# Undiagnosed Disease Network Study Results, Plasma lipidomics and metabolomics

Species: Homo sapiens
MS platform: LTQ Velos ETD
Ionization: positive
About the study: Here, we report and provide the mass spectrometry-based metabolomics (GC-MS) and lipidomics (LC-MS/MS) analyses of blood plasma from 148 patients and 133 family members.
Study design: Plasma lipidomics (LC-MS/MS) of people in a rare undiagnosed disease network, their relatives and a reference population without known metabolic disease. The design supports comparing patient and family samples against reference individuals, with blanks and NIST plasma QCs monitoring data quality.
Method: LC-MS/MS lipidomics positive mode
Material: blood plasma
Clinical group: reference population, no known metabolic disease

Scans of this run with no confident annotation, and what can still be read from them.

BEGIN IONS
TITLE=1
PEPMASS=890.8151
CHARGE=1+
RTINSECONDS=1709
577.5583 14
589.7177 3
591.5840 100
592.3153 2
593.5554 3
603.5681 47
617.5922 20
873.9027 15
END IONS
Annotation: Composition C56H108NO6+; not identified further. A better scan would help confirm this.

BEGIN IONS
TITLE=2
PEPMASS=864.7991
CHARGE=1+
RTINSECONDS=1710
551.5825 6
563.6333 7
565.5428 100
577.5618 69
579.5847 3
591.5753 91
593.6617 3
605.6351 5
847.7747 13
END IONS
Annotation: Ion formula probably C54H106NO6+.

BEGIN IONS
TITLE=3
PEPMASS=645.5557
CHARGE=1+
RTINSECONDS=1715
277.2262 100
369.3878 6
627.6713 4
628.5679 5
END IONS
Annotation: Ion formula probably C43H74NaO2+. Another ion of the same compound would help confirm this. Much of the strong signal is not assigned to this ion.

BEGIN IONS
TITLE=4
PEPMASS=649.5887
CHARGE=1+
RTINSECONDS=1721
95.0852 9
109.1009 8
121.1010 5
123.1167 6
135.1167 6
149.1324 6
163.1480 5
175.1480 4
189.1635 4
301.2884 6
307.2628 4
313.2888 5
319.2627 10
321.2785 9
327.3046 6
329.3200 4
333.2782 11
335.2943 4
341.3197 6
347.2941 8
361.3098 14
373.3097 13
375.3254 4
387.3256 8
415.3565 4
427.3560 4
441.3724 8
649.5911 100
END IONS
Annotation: A weak lead: CE 18:2, C45H76O2, [M+H]+.
Annotated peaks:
- m/z 649.5911 C45H77O2+ precursor
- m/z 441.3724 C30H49O2+
- m/z 427.3560 C29H47O2+
- m/z 415.3565 C28H47O2+
- m/z 387.3256 C26H43O2+
- m/z 375.3254 C25H43O2+
- m/z 373.3097 C25H41O2+
- m/z 361.3098 C24H41O2+
- m/z 347.2941 C23H39O2+
- m/z 341.3197 C25H41+
- m/z 335.2943 C22H39O2+
- m/z 333.2782 C22H37O2+
- m/z 329.3200 C24H41+
- m/z 327.3046 C24H39+
- m/z 321.2785 C21H37O2+
- m/z 319.2627 C21H35O2+
- m/z 313.2888 C23H37+
- m/z 307.2628 C20H35O2+
- m/z 301.2884 C22H37+
- m/z 189.1635 C14H21+
- m/z 175.1480 C13H19+
- m/z 163.1480 C12H19+
- m/z 149.1324 C11H17+
- m/z 135.1167 C10H15+
- m/z 123.1167 C9H15+
- m/z 121.1010 C9H13+
- m/z 109.1009 C8H13+
- m/z 95.0852 C7H11+

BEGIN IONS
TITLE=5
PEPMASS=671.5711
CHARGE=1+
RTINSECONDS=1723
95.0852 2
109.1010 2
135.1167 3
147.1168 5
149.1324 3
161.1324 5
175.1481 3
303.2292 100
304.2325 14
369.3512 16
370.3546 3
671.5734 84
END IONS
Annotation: A weak lead: CE 18:2, C45H76O2, [M+Na]+.
Annotated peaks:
- m/z 671.5734 C45H76NaO2+ precursor
- m/z 369.3512 C27H45+
- m/z 303.2292 C18H32NaO2+
- m/z 161.1324 C12H17+
- m/z 147.1168 C11H15+

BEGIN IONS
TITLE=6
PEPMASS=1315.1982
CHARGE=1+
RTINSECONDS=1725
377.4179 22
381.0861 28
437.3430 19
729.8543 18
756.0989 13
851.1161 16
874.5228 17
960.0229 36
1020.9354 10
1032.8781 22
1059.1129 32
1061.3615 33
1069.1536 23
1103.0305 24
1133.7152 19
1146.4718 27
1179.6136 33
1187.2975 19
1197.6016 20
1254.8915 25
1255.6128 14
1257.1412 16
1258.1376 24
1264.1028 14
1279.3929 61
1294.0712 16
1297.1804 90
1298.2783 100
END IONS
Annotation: Composition C90H156NO4+; not identified further. Another ion of the same compound would help confirm this.

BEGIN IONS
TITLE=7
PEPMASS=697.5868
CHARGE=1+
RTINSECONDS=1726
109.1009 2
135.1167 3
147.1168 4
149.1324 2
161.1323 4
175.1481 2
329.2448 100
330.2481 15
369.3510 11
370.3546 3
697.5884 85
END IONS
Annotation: C47H78NaO2+; most likely C47H78O2 as [M+Na]+. No structure assigned.
Annotated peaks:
- m/z 697.5884 C47H78NaO2+ precursor
- m/z 369.3510 C27H45+
- m/z 329.2448 C20H34NaO2+
- m/z 161.1323 C12H17+
- m/z 147.1168 C11H15+

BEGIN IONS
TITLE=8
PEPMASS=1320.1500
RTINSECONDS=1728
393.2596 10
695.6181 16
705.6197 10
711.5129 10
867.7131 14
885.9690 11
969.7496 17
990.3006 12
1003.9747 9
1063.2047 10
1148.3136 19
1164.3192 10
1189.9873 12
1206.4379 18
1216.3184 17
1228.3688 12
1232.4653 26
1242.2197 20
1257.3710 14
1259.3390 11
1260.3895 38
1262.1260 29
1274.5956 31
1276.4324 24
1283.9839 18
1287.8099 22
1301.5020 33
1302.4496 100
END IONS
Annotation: Ion formula probably C90H152NaO4+. Another ion of the same compound would help confirm this.

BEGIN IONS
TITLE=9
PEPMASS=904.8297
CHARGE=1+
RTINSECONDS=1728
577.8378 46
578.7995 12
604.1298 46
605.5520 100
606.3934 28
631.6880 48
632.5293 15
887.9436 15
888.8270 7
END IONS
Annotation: Composition C57H110NO6+; not identified further.

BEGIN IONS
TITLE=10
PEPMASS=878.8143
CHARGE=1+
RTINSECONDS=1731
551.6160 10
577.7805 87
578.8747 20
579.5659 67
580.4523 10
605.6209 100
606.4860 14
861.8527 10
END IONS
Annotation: Ion formula probably C55H108NO6+. A better scan would help confirm this.

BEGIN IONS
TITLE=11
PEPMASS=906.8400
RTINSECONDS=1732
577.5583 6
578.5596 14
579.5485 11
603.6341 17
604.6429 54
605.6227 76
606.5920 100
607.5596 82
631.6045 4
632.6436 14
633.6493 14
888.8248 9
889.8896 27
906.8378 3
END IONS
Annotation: Ion formula probably C57H110NO6+. The selected precursor is its M+2 isotope peak.

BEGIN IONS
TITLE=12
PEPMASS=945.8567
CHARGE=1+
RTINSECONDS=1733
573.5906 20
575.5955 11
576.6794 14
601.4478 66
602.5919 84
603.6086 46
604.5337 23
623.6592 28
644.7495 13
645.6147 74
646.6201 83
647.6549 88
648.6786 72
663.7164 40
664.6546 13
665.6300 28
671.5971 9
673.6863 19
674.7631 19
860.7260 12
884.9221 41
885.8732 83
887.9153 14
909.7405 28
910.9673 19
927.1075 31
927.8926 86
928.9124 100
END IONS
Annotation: Ion formula probably C59H113N2O6+. Another ion of the same compound would help confirm this.

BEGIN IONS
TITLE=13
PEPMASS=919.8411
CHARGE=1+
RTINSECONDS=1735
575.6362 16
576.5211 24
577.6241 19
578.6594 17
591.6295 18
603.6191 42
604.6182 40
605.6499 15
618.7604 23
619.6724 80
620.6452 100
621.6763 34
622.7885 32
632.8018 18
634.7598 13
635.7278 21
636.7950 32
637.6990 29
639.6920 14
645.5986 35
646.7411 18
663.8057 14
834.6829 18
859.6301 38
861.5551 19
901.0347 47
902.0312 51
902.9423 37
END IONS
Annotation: Ion formula probably C57H111N2O6+. Another ion of the same compound would help confirm this.

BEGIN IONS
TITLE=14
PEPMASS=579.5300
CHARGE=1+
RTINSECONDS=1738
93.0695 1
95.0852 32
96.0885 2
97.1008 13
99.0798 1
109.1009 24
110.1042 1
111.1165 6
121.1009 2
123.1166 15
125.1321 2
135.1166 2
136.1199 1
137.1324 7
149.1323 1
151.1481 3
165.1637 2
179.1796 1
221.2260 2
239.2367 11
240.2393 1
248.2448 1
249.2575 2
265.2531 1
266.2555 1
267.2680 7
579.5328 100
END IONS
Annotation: Ion formula probably C37H71O4+.
Annotated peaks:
- m/z 579.5328 C37H71O4+ precursor
- m/z 267.2680 C18H35O+
- m/z 249.2575 C18H33+
- m/z 239.2367 C16H31O+
- m/z 221.2260 C16H29+
- m/z 165.1637 C12H21+
- m/z 151.1481 C11H19+
- m/z 137.1324 C10H17+
- m/z 135.1166 C10H15+
- m/z 125.1321 C9H17+
- m/z 123.1166 C9H15+
- m/z 121.1009 C9H13+
- m/z 111.1165 C8H15+
- m/z 109.1009 C8H13+
- m/z 97.1008 C7H13+
- m/z 95.0852 C7H11+

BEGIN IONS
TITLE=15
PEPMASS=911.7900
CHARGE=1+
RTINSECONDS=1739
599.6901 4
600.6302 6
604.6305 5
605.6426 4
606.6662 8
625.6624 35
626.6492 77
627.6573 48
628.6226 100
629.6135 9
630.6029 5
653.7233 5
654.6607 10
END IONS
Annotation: Ion formula probably C57H106NaO6+. The selected precursor is its M+2 isotope peak.

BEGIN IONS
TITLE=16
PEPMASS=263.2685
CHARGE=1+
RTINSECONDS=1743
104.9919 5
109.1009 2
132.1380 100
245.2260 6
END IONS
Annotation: Ion formula probably C14H35N2O2+.
Annotated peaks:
- m/z 132.1380 C7H18NO+

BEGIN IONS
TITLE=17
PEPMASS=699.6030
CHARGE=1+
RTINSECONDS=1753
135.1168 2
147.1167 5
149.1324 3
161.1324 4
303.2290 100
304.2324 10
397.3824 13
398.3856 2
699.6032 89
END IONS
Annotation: Likely SE 29:1/18:2, CCCCCC=CCC=CCCCCCCCC(=O)OC1CCC2(C)C(=CCC3C2CCC2(C)C(C(C)CCC(CC)C(C)C)CCC32)C1 or a close isomer (C47H80O2, [M+Na]+). Class: Steroids and steroid derivatives.
Ranked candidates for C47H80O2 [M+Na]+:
- SE 29:1/18:2, CCCCCC=CCC=CCCCCCCCC(=O)OC1CCC2(C)C(=CCC3C2CCC2(C)C(C(C)CCC(CC)C(C)C)CCC32)C1 79%
- not listed 21%
Annotated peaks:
- m/z 699.6032 C47H80NaO2+ precursor
- m/z 397.3824 C29H49+
- m/z 303.2290 C18H32NaO2+
- m/z 161.1324 C12H17+
- m/z 147.1167 C11H15+

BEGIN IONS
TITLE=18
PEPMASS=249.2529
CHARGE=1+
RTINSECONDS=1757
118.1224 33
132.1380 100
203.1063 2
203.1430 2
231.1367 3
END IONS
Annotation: Fragments with one fitting formula: 132.1380 C7H18NO+, 118.1224 C6H16NO+. Formula: undetermined. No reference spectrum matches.

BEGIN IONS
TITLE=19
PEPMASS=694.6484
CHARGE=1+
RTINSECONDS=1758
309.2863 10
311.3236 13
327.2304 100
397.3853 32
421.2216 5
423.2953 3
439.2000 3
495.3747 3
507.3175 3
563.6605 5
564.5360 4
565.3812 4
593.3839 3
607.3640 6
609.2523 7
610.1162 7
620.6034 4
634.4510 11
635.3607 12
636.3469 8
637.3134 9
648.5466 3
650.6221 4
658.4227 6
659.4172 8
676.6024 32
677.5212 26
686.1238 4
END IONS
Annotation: Ion formula probably C47H84NO2+.
